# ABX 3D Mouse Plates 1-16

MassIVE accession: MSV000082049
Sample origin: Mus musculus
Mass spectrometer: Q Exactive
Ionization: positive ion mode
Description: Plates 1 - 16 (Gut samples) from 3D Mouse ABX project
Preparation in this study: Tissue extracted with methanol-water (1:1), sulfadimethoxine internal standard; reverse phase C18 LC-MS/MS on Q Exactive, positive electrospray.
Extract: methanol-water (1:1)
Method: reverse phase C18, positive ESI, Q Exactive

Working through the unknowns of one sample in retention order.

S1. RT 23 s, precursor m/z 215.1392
70.0655: 100.0 C4H8N+ loss of C6H11NO3 | 116.0707: 60.6 C5H10NO2+ loss of C5H9NO | 72.0811: 38.4 C4H10N+ loss of C6H9NO3 | 86.0966: 29.1 C5H12N+ loss of C5H7NO3 | 215.1393: 23.7 precursor | 130.0500: 8.0 C5H8NO3+ loss of C5H11N | 84.0445: 6.4 C4H6NO+ loss of C6H13NO2 | 167.0817: 4.0 C8H11N2O2+ loss of C2H8O | 84.0809: 3.6 | 56.0499: 3.3
What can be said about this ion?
Likely Valylproline, CC(C)C(N)C(=O)N1CCCC1C(=O)O or a close isomer (C10H18N2O3, [M+H]+). Estimated probability 0.71.
Possible structures for C10H18N2O3 [M+H]+ (probability): 0.71 Valylproline, CC(C)C(N)C(=O)N1CCCC1C(=O)O | 0.29 not listed

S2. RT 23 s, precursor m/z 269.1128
137.0459: 100.0 | 182.0813: 52.1 C9H12NO3+ loss of C3H5NO2 | 60.0448: 37.9 C2H6NO+ | 136.0759: 33.7 C8H10NO+ loss of C4H7NO4 | 165.0547: 31.2 C9H9O3+ loss of C3H8N2O2 | 110.0713: 19.0 | 223.1079: 16.1 C11H15N2O3+ loss of CH2O2 | 136.0621: 12.0 | 269.1132: 7.0 precursor | 156.0768: 4.5 | 178.0863: 3.6 | 123.0440: 3.6 | 87.0554: 3.0
Identity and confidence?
Tentatively Ser-Tyr, NC(CO)C(=O)NC(Cc1ccc(O)cc1)C(=O)O or a related isomer (C12H16N2O5, [M+H]+). Estimated probability 0.55.
Possible structures for C12H16N2O5 [M+H]+ (probability): 0.55 Ser-Tyr, NC(CO)C(=O)NC(Cc1ccc(O)cc1)C(=O)O | 0.45 not listed

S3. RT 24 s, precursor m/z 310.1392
136.0758: 100.0 C8H10NO+ loss of C6H10N2O4 | 292.1290: 87.4 C14H18N3O4+ loss of H2O | 83.0605: 68.0 C4H7N2+ | 182.0813: 60.7 C9H12NO3+ loss of C5H8N2O2 | 247.1077: 57.1 C13H15N2O3+ loss of CH5NO2 | 84.0445: 55.1 C4H6NO+ | 165.0548: 32.3 C9H9O3+ loss of C5H11N3O2 | 293.1115: 28.1 | 84.0809: 19.8 C5H10N+ | 246.1237: 14.6 C13H16N3O2+ loss of CH2O2 + H2O | 76.0218: 13.5 | 70.0655: 13.0 C4H8N+ | 101.0710: 12.2 C4H9N2O+ | 213.1236: 10.2 C10H17N2O3+ loss of C4H3NO2 | 78.0175: 9.6 | 72.0811: 9.2 C4H10N+ | 129.1023: 9.2 C6H13N2O+ loss of C8H7NO4 | 130.0500: 8.8 C5H8NO3+ loss of C9H12N2O2 | 202.0865: 7.4 C12H12NO2+ loss of C2H8N2O3 | 162.0220: 6.8 | 181.0439: 6.3 | 163.0254: 5.3
Best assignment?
Tentatively Gln-Tyr, NC(=O)CCC(N)C(=O)NC(Cc1ccc(O)cc1)C(=O)O or a related isomer (C14H19N3O5, [M+H]+). Estimated probability 0.70.
Possible structures for C14H19N3O5 [M+H]+ (probability): 0.70 Gln-Tyr, NC(=O)CCC(N)C(=O)NC(Cc1ccc(O)cc1)C(=O)O | 0.30 not listed

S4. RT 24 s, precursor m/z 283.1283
74.0603: 100.0 C3H8NO+ | 182.0813: 55.2 C9H12NO3+ loss of C4H7NO2 | 136.0759: 32.4 C8H10NO+ loss of C5H9NO4 | 165.0548: 28.4 C9H9O3+ loss of C4H10N2O2 | 283.1283: 11.0 precursor | 237.1234: 10.5 C12H17N2O3+ loss of CH2O2 | 56.0500: 9.2 C3H6N+ | 84.0446: 4.2 C4H6NO+ loss of C9H13NO4 | 58.0656: 4.1 C3H8N+ | 265.1179: 4.0 C13H17N2O4+ loss of H2O | 170.0923: 3.7 | 152.0569: 3.5 | 101.0711: 3.1 | 123.0441: 3.0
What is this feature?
Likely Thr-Tyr, CC(O)C(N)C(=O)NC(Cc1ccc(O)cc1)C(=O)O or a close isomer (C13H18N2O5, [M+H]+). Likely class: Carboxylic acids and derivatives. Estimated probability 0.76.
Possible structures for C13H18N2O5 [M+H]+ (probability): 0.76 Thr-Tyr, CC(O)C(N)C(=O)NC(Cc1ccc(O)cc1)C(=O)O | 0.24 not listed

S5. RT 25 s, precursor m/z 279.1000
70.0655: 100.0 C4H8N+ | 120.0808: 27.8 C8H10N+ loss of C2H9NO5S | 85.0397: 17.0 C3H5N2O+ loss of C7H14O4S | 104.0529: 14.3 C4H10NS+ loss of C6H9NO5 | 84.0809: 13.7 C5H10N+ loss of C5H9NO5S | 167.0816: 13.2 C8H11N2O2+ loss of C2H8O3S | 216.0658: 12.8 | 84.0445: 12.7 C4H6NO+ loss of C6H13NO4S | 150.0585: 11.7 C5H12NO2S+ loss of C5H7NO3 | 107.0492: 9.2 C7H7O+ loss of C3H12N2O4S | 213.0870: 8.8 C9H13N2O4+ loss of CH6OS | 86.0965: 8.4 C5H12N+ loss of C5H7NO5S | 260.1064: 7.8 | 56.0500: 7.8 C3H6N+ | 136.0757: 7.7 C8H10NO+ loss of C2H9NO4S | 165.0547: 7.4 C9H9O3+ loss of CH10N2O2S | 129.1022: 6.9 C6H13N2O+ loss of C4H6O4S | 133.0609: 6.8 C4H9N2O3+ loss of C6H10O2S | 261.0896: 5.9 C10H17N2O4S+ loss of H2O | 198.0548: 5.7 | 83.0605: 5.6 C4H7N2+ loss of C6H12O5S | 119.0492: 5.4 C8H7O+ loss of C2H12N2O4S
Which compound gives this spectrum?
Tentatively gamma-Glutamylmethionine, CSCCC(NC(=O)CCC(N)C(=O)O)C(=O)O or a related isomer (C10H18N2O5S, [M+H]+). This scan alone may not settle the call. Estimated probability 0.65.
Possible structures for C10H18N2O5S [M+H]+ (probability): 0.42 gamma-Glutamylmethionine, CSCCC(NC(=O)CCC(N)C(=O)O)C(=O)O | 0.58 not listed

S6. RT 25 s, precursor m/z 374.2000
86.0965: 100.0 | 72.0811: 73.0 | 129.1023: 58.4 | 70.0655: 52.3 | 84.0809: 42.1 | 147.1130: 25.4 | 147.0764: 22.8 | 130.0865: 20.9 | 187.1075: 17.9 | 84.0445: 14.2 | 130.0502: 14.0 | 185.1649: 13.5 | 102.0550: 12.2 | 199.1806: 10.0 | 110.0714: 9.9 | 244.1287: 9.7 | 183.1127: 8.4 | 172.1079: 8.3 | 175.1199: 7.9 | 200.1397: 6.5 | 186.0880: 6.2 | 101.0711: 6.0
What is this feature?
Fragments with one fitting formula: 172.1079 C7H14N3O2+, 147.1130 C6H15N2O2+, 147.0764 C5H11N2O3+, 130.0865 C6H12NO2+, 130.0502 C5H8NO3+, 129.1023 C6H13N2O+, 110.0714 C5H8N3+, 102.0550 C4H8NO2+, 101.0711 C4H9N2O+, 86.0965 C5H12N+, 84.0809 C5H10N+, 84.0445 C4H6NO+, 72.0811 C4H10N+, 70.0655 C4H8N+. Formula: undetermined. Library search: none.

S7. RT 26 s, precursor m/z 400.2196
70.0655: 100.0 C4H8N+ | 187.1078: 72.9 C8H15N2O3+ | 72.0811: 49.2 C4H10N+ | 155.0106: 45.6 | 84.0810: 33.9 C5H10N+ | 129.1023: 33.6 C6H13N2O+ | 86.0966: 24.8 C5H12N+ | 98.9843: 20.4 | 175.1193: 18.3 C6H15N4O2+ | 156.0769: 15.9 C6H10N3O2+ | 110.0715: 14.9 C5H8N3+ | 84.0445: 12.8 C4H6NO+ | 116.0707: 9.1 C5H10NO2+ | 101.0711: 8.5 C4H9N2O+ | 169.0964: 7.8 C8H13N2O2+ | 214.1190: 7.3 C9H16N3O3+ loss of C8H14N2O3 | 155.0818: 7.2 C7H11N2O2+ | 115.0866: 6.6 C5H11N2O+ | 112.0868: 6.4 C5H10N3+ | 87.0555: 6.0 C3H7N2O+ | 286.1484: 3.7 | 171.1133: 3.7
Annotation?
Likely formula C17H29N5O6 ([M+H]+, ion C17H30N5O6+). Estimated probability 0.89.
Possible structures for C17H29N5O6 [M+H]+ (probability): 0.15 CC(NC(=O)C1CCCN1C(=O)C(CC(N)=O)NC(=O)C(N)C(C)C)C(=O)O (in silico) | 0.85 not listed

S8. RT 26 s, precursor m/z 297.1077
136.0758: 100.0 C8H10NO+ loss of C5H7NO5 | 182.0813: 88.3 C9H12NO3+ loss of C4H5NO3 | 165.0547: 84.8 C9H9O3+ loss of C4H8N2O3 | 85.0398: 50.0 C3H5N2O+ | 88.0394: 48.1 C3H6NO2+ | 216.0657: 45.5 C12H10NO3+ loss of CH7NO3 | 251.1025: 38.7 C12H15N2O4+ loss of CH2O2 | 262.0707: 26.0 C13H12NO5+ loss of H2O + NH3 | 237.0871: 25.6 C11H13N2O4+ loss of C2H4O2 | 123.0441: 15.4 C7H7O2+ loss of C6H10N2O4 | 107.0491: 13.8 C7H7O+ loss of C6H10N2O5 | 84.0809: 13.4 C5H10N+ | 147.0440: 12.8 C9H7O2+ loss of C4H10N2O4 | 191.0815: 12.6 C10H11N2O2+ loss of C3H6O4 | 119.0491: 12.4 C8H7O+ loss of C5H10N2O5 | 233.0919: 11.9 C12H13N2O3+ loss of CH2O2 + H2O | 146.0601: 10.8 C9H8NO+ loss of C4H9NO5 | 198.0549: 8.9 C12H8NO2+ loss of CH9NO4 | 188.0706: 8.2 C11H10NO2+ loss of C2H7NO4 | 87.0553: 7.6 C3H7N2O+ | 120.0807: 7.5 C8H10N+ loss of C5H7NO6 | 206.0813: 7.1 C11H12NO3+ loss of C2H5NO3
Annotation?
Likely Aspartyltyrosine, NC(CC(=O)O)C(=O)NC(Cc1ccc(O)cc1)C(=O)O or a close isomer (C13H16N2O6, [M+H]+). Estimated probability 0.77.
Possible structures for C13H16N2O6 [M+H]+ (probability): 0.77 Aspartyltyrosine, NC(CC(=O)O)C(=O)NC(Cc1ccc(O)cc1)C(=O)O | 0.03 NC(CC(=O)NC(Cc1ccc(O)cc1)C(=O)O)C(=O)O | 0.20 not listed

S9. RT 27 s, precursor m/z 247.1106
70.0655: 100.0 C4H8N+ loss of C6H11NO3S | 86.0965: 31.5 C5H12N+ loss of C5H7NO3S | 72.0811: 24.0 C4H10N+ loss of C6H9NO3S | 136.0758: 19.7 C8H10NO+ loss of C2H9NO2S | 247.1102: 17.0 precursor | 84.0809: 14.6 C5H10N+ loss of C5H9NO3S | 84.0445: 11.0 C4H6NO+ loss of C6H13NO2S | 129.1023: 10.3 C6H13N2O+ loss of C4H6O2S | 120.0810: 7.2 C8H10N+ loss of C2H9NO3S | 147.1130: 5.2 C6H15N2O2+ loss of C4H4OS | 202.0862: 4.9 | 130.0864: 4.2 C6H12NO2+ loss of C4H7NOS | 130.0499: 3.8 | 148.0608: 3.6
What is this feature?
Likely Prolyl-Methionine, CSCCC(NC(=O)C1CCCN1)C(=O)O or a close isomer (C10H18N2O3S, [M+H]+). Likely class: Carboxylic acids and derivatives. Estimated probability 0.73.
Possible structures for C10H18N2O3S [M+H]+ (probability): 0.73 Prolyl-Methionine, CSCCC(NC(=O)C1CCCN1)C(=O)O | 0.27 not listed

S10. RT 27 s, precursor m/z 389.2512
86.0965: 100.0 C5H12N+ | 389.2509: 70.7 precursor | 276.1665: 50.1 C10H22N5O4+ loss of C6H11NO | 70.0655: 22.4 C4H8N+ | 129.1023: 20.5 C6H13N2O+ | 84.0810: 14.0 C5H10N+ | 74.0603: 13.3 C3H8NO+ | 241.1294: 13.0 C10H17N4O3+ loss of C6H16N2O2 | 115.0866: 12.0 C5H11N2O+ | 133.0609: 11.8 C4H9N2O3+ | 84.0445: 10.8 C4H6NO+ | 175.1191: 8.8 C6H15N4O2+ | 72.0811: 8.5 C4H10N+ | 242.1503: 7.8 C11H20N3O3+ loss of C5H13N3O2 | 232.1403: 7.7 C8H18N5O3+ loss of C8H15NO2 | 215.1395: 7.5 C10H19N2O3+ loss of C6H14N4O2 | 131.1181: 7.3 C6H15N2O+ | 258.1564: 6.8 C10H20N5O3+ loss of C6H13NO2 | 143.0816: 6.6 C6H11N2O2+ | 147.0766: 6.4 C5H11N2O3+ | 246.1449: 6.0 C10H20N3O4+ loss of C6H13N3O | 112.0869: 6.0 C5H10N3+
Which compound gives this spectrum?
Tentative composition C16H33N6O5+. Estimated probability 0.62.

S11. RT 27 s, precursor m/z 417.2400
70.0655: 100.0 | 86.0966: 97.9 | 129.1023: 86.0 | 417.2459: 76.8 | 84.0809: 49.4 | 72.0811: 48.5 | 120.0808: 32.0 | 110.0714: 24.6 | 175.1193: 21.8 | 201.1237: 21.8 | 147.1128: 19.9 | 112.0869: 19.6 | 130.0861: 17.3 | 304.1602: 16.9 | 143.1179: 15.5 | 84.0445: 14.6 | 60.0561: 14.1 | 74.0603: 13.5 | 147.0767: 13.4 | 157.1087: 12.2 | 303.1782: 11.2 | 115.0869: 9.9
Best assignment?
Fragments with one fitting formula: 147.1128 C6H15N2O2+, 147.0767 C5H11N2O3+, 143.1179 C7H15N2O+, 129.1023 C6H13N2O+, 120.0808 C8H10N+, 115.0869 C5H11N2O+, 112.0869 C5H10N3+, 110.0714 C5H8N3+, 86.0966 C5H12N+, 84.0809 C5H10N+, 84.0445 C4H6NO+, 74.0603 C3H8NO+, 72.0811 C4H10N+, 70.0655 C4H8N+. Formula: undetermined. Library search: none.

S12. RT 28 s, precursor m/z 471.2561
187.1079: 100.0 C8H15N2O3+ | 70.0655: 87.1 C4H8N+ | 72.0811: 57.8 C4H10N+ | 258.1451: 29.7 C11H20N3O4+ | 171.1128: 28.5 C8H15N2O2+ | 87.0554: 27.8 C3H7N2O+ | 169.0975: 24.9 C8H13N2O2+ | 143.1182: 21.8 C7H15N2O+ | 129.1024: 16.5 C6H13N2O+ | 84.0811: 15.6 C5H10N+ | 267.0979: 13.4 C12H15N2O5+ | 301.1500: 12.4 C12H21N4O5+ loss of C8H14N2O2 | 110.0714: 12.4 C5H8N3+ | 285.1556: 12.0 C12H21N4O4+ loss of C8H14N2O3 | 86.0966: 11.0 C5H12N+ | 141.1024: 10.7 C7H13N2O+ | 214.1190: 7.6 C9H16N3O3+ | 116.0713: 5.6 C5H10NO2+ | 212.1037: 4.1 C9H14N3O3+ | 84.0447: 3.9 | 197.0927: 3.9 | 284.1241: 3.8
Annotation?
Likely formula C20H34N6O7 ([M+H]+, ion C20H35N6O7+). Estimated probability 0.89.

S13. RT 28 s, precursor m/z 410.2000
410.2004: 100.0 precursor | 129.1023: 76.7 C6H13N2O+ | 84.0809: 65.1 C5H10N+ | 136.0759: 49.0 C8H10NO+ | 72.0811: 41.8 C4H10N+ | 70.0655: 37.4 C4H8N+ | 86.0966: 37.0 C5H12N+ | 393.1740: 27.6 C16H26N4NaO6+ loss of NH3 | 321.1896: 24.9 C14H26N4NaO3+ loss of C2H3NO3 | 110.0713: 17.8 C5H8N3+ | 84.0446: 16.2 C4H6NO+ | 120.0811: 14.6 C8H10N+ | 147.0766: 14.5 C5H11N2O3+ | 262.1527: 13.9 C12H21N3NaO2+ loss of C4H8N2O4 | 235.1437: 10.8 C13H19N2O2+ loss of C3H10N3NaO4 | 130.0493: 10.0 C5H8NO3+ | 74.0600: 9.6 C3H8NO+ | 155.0425: 9.4 C4H8N2NaO3+ | 282.1419: 9.0 | 250.1516: 8.8 C8H20N5O4+ loss of C8H9NaO2 | 112.0868: 8.7 C5H10N3+ | 199.1189: 8.2 C8H15N4O2+
Which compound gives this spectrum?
Likely formula C16H29N5O6 ([M+Na]+, ion C16H29N5NaO6+). This scan alone may not settle the call. Estimated probability 0.89.

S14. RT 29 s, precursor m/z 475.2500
86.0966: 100.0 C5H12N+ | 70.0655: 53.4 C4H8N+ | 129.1023: 41.7 C6H13N2O+ | 72.0811: 32.3 C4H10N+ | 84.0810: 29.6 C5H10N+ | 202.0822: 17.1 C7H12N3O4+ | 157.1338: 14.3 C8H17N2O+ | 87.0553: 14.1 C3H7N2O+ | 169.0968: 14.0 C8H13N2O2+ | 141.1023: 13.1 C7H13N2O+ | 220.0930: 13.0 C7H14N3O5+ | 288.1543: 12.9 | 84.0447: 12.3 C4H6NO+ | 175.1195: 12.3 C6H15N4O2+ | 143.0815: 12.2 C6H11N2O2+ | 110.0715: 10.8 C5H8N3+ | 187.1079: 10.5 C8H15N2O3+ | 228.1348: 10.0 C10H18N3O3+ | 115.0866: 9.6 C5H11N2O+ | 147.0764: 9.1 C5H11N2O3+ | 74.0604: 8.5 C3H8NO+ | 173.1287: 8.4 C8H17N2O2+
What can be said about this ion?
Likely formula C19H34N6O8 ([M+H]+, ion C19H35N6O8+). This scan alone may not settle the call. Estimated probability 0.91.

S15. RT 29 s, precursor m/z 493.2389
493.2383: 100.0 precursor | 129.1022: 47.0 C6H13N2O+ | 86.0966: 41.9 C5H12N+ | 70.0655: 39.6 C4H8N+ | 84.0810: 35.0 C5H10N+ | 72.0811: 24.2 C4H10N+ | 422.2020: 20.1 | 110.0714: 16.6 C5H8N3+ | 84.0443: 9.8 C4H6NO+ | 279.1436: 6.8 | 101.0711: 6.6 C4H9N2O+ | 307.1394: 6.6 | 74.0605: 6.4 C3H8NO+ | 87.0997: 6.3 | 102.0551: 5.3 C4H8NO2+ | 120.0816: 5.2 C8H10N+ | 104.0531: 5.1 | 171.0766: 4.6 C7H11N2O3+ | 325.1486: 4.4 C12H22N4NaO5+ loss of C8H12N2O2 | 240.1369: 4.1 C14H19NNaO+ | 147.1128: 3.6 C6H15N2O2+ | 130.0871: 3.5 C6H12NO2+
Identity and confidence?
Likely formula C20H34N6O7 ([M+Na]+, ion C20H34N6NaO7+). Estimated probability 0.89.

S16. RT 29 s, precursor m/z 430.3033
86.0965: 100.0 C5H12N+ | 129.1023: 86.4 C6H13N2O+ | 84.0809: 56.5 C5H10N+ | 72.0811: 53.3 C4H10N+ | 70.0655: 51.5 C4H8N+ | 147.1129: 37.1 C6H15N2O2+ | 130.0863: 28.2 C6H12NO2+ | 157.1338: 23.1 C8H17N2O+ | 171.1124: 17.4 C8H15N2O2+ | 110.0714: 17.2 C5H8N3+ | 143.1185: 16.8 C7H15N2O+ | 187.1077: 16.1 C8H15N2O3+ | 185.1283: 15.0 C9H17N2O2+ | 225.1713: 14.8 C11H21N4O+ | 218.1499: 13.7 C9H20N3O3+ | 112.0870: 12.5 C5H10N3+ | 260.1975: 11.5 C12H26N3O3+ loss of C8H14N2O2 | 203.1024: 11.4 C8H15N2O4+ | 84.0445: 11.4 C4H6NO+ | 115.0866: 9.3 C5H11N2O+ | 246.1812: 9.2 C11H24N3O3+ loss of C9H16N2O2 | 211.1194: 9.0 C9H15N4O2+
Annotation?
Tentatively CCC(C)C(N)C(=O)NC(C(=O)NC(C)C(=O)NC(CCCCN)C(=O)O)C(C)C or a related isomer (C20H39N5O5, [M+H]+). Estimated probability 0.52.

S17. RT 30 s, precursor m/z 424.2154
424.2168: 100.0 precursor | 129.1022: 14.9 C6H13N2O+ | 84.0810: 14.6 C5H10N+ | 136.0759: 11.0 C8H10NO+ | 70.0655: 10.4 C4H8N+ | 86.0966: 10.0 C5H12N+ | 247.1052: 9.4 C11H16N2NaO3+ loss of C6H15N3O3 | 72.0811: 6.8 C4H10N+ | 120.0809: 6.0 C8H10N+ | 84.0445: 5.2 C4H6NO+ | 110.0713: 3.9 C5H8N3+ | 183.0741: 3.7 C6H12N2NaO3+ | 179.0429: 3.6 C6H8N2NaO3+ | 158.0926: 3.6 C6H12N3O2+ | 144.1017: 3.6 C7H14NO2+ | 147.0760: 3.1 C5H11N2O3+ | 130.0862: 3.0 C6H12NO2+ | 186.0877: 3.0 C7H12N3O3+ | 74.0603: 2.9 C3H8NO+ | 101.0706: 2.5 C4H9N2O+ | 182.0817: 2.3 C9H12NO3+ | 294.1059: 2.3 C11H17N3NaO5+ loss of C6H14N2O
Identity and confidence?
Tentative composition C17H31N5NaO6+. Estimated probability 0.67.

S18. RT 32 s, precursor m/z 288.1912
86.0966: 100.0 C5H12N+ | 185.1650: 58.1 C10H21N2O+ loss of C3H5NO3 | 72.0811: 52.8 C4H10N+ | 175.1193: 24.7 | 70.0655: 21.5 C4H8N+ | 213.1599: 13.2 C11H21N2O2+ loss of C2H5NO2 | 189.1234: 11.2 C8H17N2O3+ loss of C5H9NO | 84.0810: 8.2 C5H10N+ | 60.0561: 7.3 | 271.1762: 7.2 | 129.1021: 5.7 C6H13N2O+ loss of C7H13NO3 | 158.0927: 5.3 C6H12N3O2+ loss of C7H14O2 | 112.0873: 3.6 | 156.1132: 3.0
Identity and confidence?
Tentatively Ile-Val-Gly, CCC(C)C(N)C(=O)NC(C(=O)NCC(=O)O)C(C)C or a related isomer (C13H25N3O4, [M+H]+). Estimated probability 0.51.
Possible structures for C13H25N3O4 [M+H]+ (probability): 0.43 Ile-Val-Gly, CCC(C)C(N)C(=O)NC(C(=O)NCC(=O)O)C(C)C | 0.04 Val-Ile-Gly, CCC(C)C(NC(=O)C(N)C(C)C)C(=O)NCC(=O)O | 0.53 not listed

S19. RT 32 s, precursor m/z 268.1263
155.0428: 100.0 C4H8N2NaO3+ loss of C6H11NO | 268.1267: 75.7 precursor | 120.0809: 24.3 C8H10N+ loss of C2H9N2NaO4 | 70.0655: 11.1 C4H8N+ loss of C6H11N2NaO4 | 84.0810: 10.6 C5H10N+ loss of C5H9N2NaO4 | 86.0967: 8.9 C5H12N+ loss of C5H7N2NaO4 | 129.1022: 7.2 C6H13N2O+ loss of C4H6NNaO3 | 72.0811: 6.7 C4H10N+ loss of C6H9N2NaO4 | 138.0166: 6.6 C4H5NNaO3+ loss of C6H14N2O | 110.0713: 4.9 C5H8N3+ loss of C5H11NaO4 | 156.0768: 3.7 | 112.0870: 3.5 | 121.0842: 3.3 | 137.0457: 3.1
Which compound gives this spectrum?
Likely formula C10H19N3O4 ([M+Na]+, ion C10H19N3NaO4+). Estimated probability 0.82.

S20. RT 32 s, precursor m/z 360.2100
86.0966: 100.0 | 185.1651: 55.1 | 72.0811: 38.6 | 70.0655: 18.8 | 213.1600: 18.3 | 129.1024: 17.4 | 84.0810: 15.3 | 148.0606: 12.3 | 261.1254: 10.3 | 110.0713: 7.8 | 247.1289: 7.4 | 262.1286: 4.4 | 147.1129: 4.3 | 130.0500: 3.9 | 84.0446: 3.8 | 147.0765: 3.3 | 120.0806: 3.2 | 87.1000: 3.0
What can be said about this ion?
Fragments with one fitting formula: 129.1024 C6H13N2O+, 110.0713 C5H8N3+, 86.0966 C5H12N+, 84.0810 C5H10N+, 72.0811 C4H10N+, 70.0655 C4H8N+. Formula: undetermined. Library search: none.

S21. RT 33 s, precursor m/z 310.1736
310.1738: 100.0 precursor | 120.0809: 89.7 C8H10N+ loss of C5H15N2NaO4 | 72.0811: 60.2 C4H10N+ | 86.0965: 59.1 C5H12N+ | 70.0655: 45.3 C4H8N+ | 84.0809: 42.7 C5H10N+ | 110.0713: 31.7 C5H8N3+ | 136.0760: 30.8 C8H10NO+ loss of C5H15N2NaO3 | 129.1023: 29.5 C6H13N2O+ loss of C7H12NNaO3 | 156.0769: 25.4 C6H10N3O2+ loss of C7H15NaO2 | 213.1234: 20.8 C10H17N2O3+ loss of C3H8NNaO | 84.0444: 15.9 C4H6NO+ | 182.0809: 14.4 C9H12NO3+ loss of C4H13N2NaO | 121.0841: 12.4 | 98.0213: 10.6 C2H5NNaO2+ | 247.1087: 8.3 | 164.0684: 8.1 C7H11NNaO2+ loss of C6H14N2O2 | 116.0706: 7.8 C5H10NO2+ loss of C8H15N2NaO2 | 233.1636: 7.4 C12H22N2NaO+ loss of CH3NO3 | 83.0605: 6.8 C4H7N2+ | 55.0546: 4.8 C4H7+ | 126.0548: 4.8 C6H8NO2+ loss of C7H17N2NaO2
What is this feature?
Tentative composition C13H25N3NaO4+. Estimated probability 0.51.

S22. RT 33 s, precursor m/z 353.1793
353.1798: 100.0 precursor | 86.0966: 74.1 C5H12N+ | 136.0759: 66.6 C8H10NO+ | 120.0810: 52.8 C8H10N+ | 72.0811: 45.0 C4H10N+ | 84.0810: 31.3 C5H10N+ | 70.0655: 29.2 C4H8N+ | 129.1026: 28.1 C6H13N2O+ | 110.0714: 23.4 C5H8N3+ | 235.1443: 20.8 C13H19N2O2+ loss of CH7N2NaO3 | 84.0446: 19.7 C4H6NO+ | 145.0973: 11.3 C6H13N2O2+ | 74.0603: 10.5 C3H8NO+ | 102.0551: 10.2 C4H8NO2+ | 282.1413: 8.4 | 179.0426: 5.6 C6H8N2NaO3+ loss of C8H18N2O2 | 156.0768: 5.2 C6H10N3O2+ loss of C8H16NNaO3 | 223.1557: 5.1 C11H19N4O+ loss of C3H7NaO4 | 56.0501: 4.8 C3H6N+ | 187.0715: 4.8 C7H11N2O4+ loss of C7H15N2NaO | 262.1513: 4.6 | 175.1185: 4.4 C6H15N4O2+ loss of C8H11NaO3
Annotation?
Likely formula C14H26N4O5 ([M+Na]+, ion C14H26N4NaO5+). Another ion of the same compound would help confirm this. Estimated probability 0.87.
